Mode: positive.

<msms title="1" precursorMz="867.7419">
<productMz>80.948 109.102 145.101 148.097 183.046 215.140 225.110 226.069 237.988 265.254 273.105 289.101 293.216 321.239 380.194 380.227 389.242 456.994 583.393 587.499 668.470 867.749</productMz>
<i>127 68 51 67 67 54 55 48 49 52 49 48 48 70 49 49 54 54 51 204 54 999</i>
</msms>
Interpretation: Low-mass fragments fit 148.097 C6H14NO3+, 145.101 C11H13+, 109.102 C8H13+. Eluted at 10.0 min.

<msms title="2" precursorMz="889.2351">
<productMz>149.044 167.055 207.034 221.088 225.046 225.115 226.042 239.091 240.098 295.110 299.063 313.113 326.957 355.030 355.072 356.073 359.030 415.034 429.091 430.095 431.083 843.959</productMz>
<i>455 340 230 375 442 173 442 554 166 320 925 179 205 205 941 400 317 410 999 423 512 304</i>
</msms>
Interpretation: No annotation. Eluted at 9.9 min.

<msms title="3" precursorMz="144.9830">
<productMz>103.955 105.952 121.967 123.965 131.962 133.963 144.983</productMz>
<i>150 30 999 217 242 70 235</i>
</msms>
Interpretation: Reads as inorganic or metal-containing ion. Eluted at 10.0 min.

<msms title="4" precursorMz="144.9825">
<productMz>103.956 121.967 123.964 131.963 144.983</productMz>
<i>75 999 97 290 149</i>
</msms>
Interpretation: Reads as inorganic or metal-containing ion. Eluted at 10.0 min.

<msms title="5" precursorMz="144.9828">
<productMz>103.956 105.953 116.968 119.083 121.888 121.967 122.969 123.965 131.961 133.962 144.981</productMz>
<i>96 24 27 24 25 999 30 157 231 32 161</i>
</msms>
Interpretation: Reads as inorganic or metal-containing ion. Eluted at 9.9 min.

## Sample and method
Species: Homo sapiens
Acquired on: maXis
Sample: treatment: antibiotic use within <6 months; material: stool; clinical group: vaginal birth; extract: 90% EtOH
Title: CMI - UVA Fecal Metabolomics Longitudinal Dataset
Keywords: CMI, GNPS, Fecal, Metabolomics
Repository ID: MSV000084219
